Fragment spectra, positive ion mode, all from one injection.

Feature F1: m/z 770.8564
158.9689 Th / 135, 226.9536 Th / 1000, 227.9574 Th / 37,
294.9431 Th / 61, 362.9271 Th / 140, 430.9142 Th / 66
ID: Probably not a sample metabolite as such: salt cluster ion, C11H7O18F6Na10+. Confidence 0.90. Retention time: 11.8 min.

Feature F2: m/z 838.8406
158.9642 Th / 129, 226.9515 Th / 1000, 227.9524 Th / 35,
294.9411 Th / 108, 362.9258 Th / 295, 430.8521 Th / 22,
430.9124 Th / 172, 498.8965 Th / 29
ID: Probably not a sample metabolite as such: salt cluster ion, C12H8O20F6Na11+. Confidence 0.89. Retention time: 11.9 min.

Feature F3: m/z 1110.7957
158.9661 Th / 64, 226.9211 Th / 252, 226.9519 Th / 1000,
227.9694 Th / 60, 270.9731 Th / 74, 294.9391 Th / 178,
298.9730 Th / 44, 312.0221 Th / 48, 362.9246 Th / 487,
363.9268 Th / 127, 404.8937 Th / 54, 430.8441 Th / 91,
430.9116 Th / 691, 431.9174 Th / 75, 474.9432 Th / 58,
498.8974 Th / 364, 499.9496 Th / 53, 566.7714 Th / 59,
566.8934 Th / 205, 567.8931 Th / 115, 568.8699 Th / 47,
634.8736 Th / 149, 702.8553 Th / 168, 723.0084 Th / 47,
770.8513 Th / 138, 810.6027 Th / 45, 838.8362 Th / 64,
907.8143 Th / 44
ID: Probably not a sample metabolite as such: salt cluster ion, C16H12O28F6Na15+. Confidence 0.90. Retention time: 11.9 min.

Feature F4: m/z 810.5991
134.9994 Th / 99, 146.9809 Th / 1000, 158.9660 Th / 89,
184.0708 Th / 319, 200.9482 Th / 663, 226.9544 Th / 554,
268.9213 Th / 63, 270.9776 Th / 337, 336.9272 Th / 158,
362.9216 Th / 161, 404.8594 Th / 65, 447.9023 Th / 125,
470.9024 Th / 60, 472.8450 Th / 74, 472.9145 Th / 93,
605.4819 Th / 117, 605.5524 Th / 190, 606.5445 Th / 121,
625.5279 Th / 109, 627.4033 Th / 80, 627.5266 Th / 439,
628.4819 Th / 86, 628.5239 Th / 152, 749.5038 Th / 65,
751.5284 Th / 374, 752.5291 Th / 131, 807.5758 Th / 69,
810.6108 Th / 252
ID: Tentative composition C46H85NO8P+. Retention time: 12.0 min.

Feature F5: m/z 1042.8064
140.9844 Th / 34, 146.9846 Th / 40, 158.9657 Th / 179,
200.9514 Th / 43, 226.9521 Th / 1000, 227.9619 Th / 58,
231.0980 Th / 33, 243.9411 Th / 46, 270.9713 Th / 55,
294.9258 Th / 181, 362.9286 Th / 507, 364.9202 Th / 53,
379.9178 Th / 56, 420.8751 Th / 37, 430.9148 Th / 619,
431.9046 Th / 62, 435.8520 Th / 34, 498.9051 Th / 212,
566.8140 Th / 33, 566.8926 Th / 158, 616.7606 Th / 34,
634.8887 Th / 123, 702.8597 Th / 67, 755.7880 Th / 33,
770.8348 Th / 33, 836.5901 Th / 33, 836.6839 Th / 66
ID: Probably not a sample metabolite as such: salt cluster ion, C15H11O26F6Na14+. Confidence 0.94. Retention time: 12.1 min.

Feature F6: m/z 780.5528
146.9829 Th / 1000, 147.9897 Th / 56, 158.9638 Th / 85,
167.9759 Th / 123, 184.0751 Th / 579, 185.9724 Th / 81,
200.9547 Th / 141 C4H3NaO6P+, 216.9269 Th / 182, 218.9281 Th / 64,
226.9253 Th / 56, 226.9526 Th / 402, 243.9370 Th / 156,
301.2141 Th / 62, 336.9234 Th / 56, 349.1988 Th / 85,
441.2182 Th / 63, 463.2051 Th / 79, 528.2437 Th / 76,
575.4984 Th / 219, 576.4980 Th / 68, 577.5179 Th / 61,
597.4218 Th / 72, 597.4808 Th / 479, 598.4635 Th / 107,
599.5027 Th / 78, 721.4895 Th / 244, 722.4664 Th / 170,
780.5543 Th / 295 precursor
ID: Tentative composition C42H80NNaO8P+. Confidence 0.71. Retention time: 12.1 min.

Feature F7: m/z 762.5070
120.9690 Th / 196 C2H2O4P+, 145.9969 Th / 30, 164.0100 Th / 412,
184.0745 Th / 1000, 185.0768 Th / 100, 185.1333 Th / 33,
200.9546 Th / 122 C4H3NaO6P+, 216.9235 Th / 76, 218.9149 Th / 44,
226.9556 Th / 178, 239.2288 Th / 32, 313.2737 Th / 141 C19H37O3+,
314.2854 Th / 30, 339.2876 Th / 37, 415.2239 Th / 43,
433.2213 Th / 32, 463.2227 Th / 37, 599.4045 Th / 31,
599.5048 Th / 169, 600.5029 Th / 71 C38H66NO4+, 621.4907 Th / 578,
622.4843 Th / 214, 623.5048 Th / 95, 625.5196 Th / 74 C39H70NaO4+,
639.4996 Th / 43, 719.4669 Th / 145 C39H69NaO8P+, 720.4802 Th / 53,
762.5012 Th / 175 precursor
ID: Tentative composition C41H74NNaO8P+. Likely class: Glycerophospholipids. A better scan would help confirm this. Confidence 0.75. Retention time: 12.2 min.

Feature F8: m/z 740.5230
105.0766 Th / 92, 133.1007 Th / 85 C10H13+, 137.1293 Th / 61,
146.9806 Th / 53, 157.0997 Th / 56, 158.9625 Th / 91,
173.1418 Th / 51, 187.1493 Th / 52 C14H19+, 189.1598 Th / 54,
200.9549 Th / 342, 203.1392 Th / 63, 203.1815 Th / 206 C15H23+,
204.1865 Th / 52, 226.9494 Th / 403, 239.2361 Th / 150 C16H31O+,
269.2066 Th / 50, 269.2305 Th / 52, 313.2760 Th / 555 C19H37O3+,
314.2766 Th / 211, 330.2733 Th / 128, 336.9266 Th / 126,
361.2611 Th / 61, 367.2880 Th / 129, 404.8949 Th / 75,
599.4979 Th / 1000, 600.4989 Th / 346, 601.5150 Th / 145,
603.5211 Th / 63
ID: Ion C41H75NO8P+, likely [M+H]+ of C41H74NO8P; structure open. Confidence 0.88. Retention time: 12.2 min.

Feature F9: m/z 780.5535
146.9838 Th / 1000 C4H4O4P+, 158.9657 Th / 150, 164.9934 Th / 98,
174.9518 Th / 52, 184.0735 Th / 510, 200.9533 Th / 196,
226.9547 Th / 476, 263.2234 Th / 55 C14H31O4+, 336.9264 Th / 125,
362.9263 Th / 133, 378.9128 Th / 46, 430.9145 Th / 60,
446.9077 Th / 76, 465.2182 Th / 59, 575.5084 Th / 195 C37H67O4+,
576.5018 Th / 128, 577.5198 Th / 68, 597.4859 Th / 497,
598.4625 Th / 148, 598.4963 Th / 185, 598.5568 Th / 46,
599.4800 Th / 75, 666.4828 Th / 50, 721.4818 Th / 279 C39H71NaO8P+,
722.4442 Th / 109, 723.4855 Th / 90, 726.5678 Th / 44,
780.5583 Th / 358 precursor
ID: Tentative composition C42H80NNaO8P+. Likely class: Glycerophospholipids. Confidence 0.71. Retention time: 12.2 min.

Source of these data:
Source given for the study: animalia
MS platform: maXis
Preparation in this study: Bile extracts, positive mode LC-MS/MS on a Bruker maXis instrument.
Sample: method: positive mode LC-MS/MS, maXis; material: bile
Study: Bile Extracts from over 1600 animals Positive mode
Tags: Bile Acids, Animals, Bile Salts
Repository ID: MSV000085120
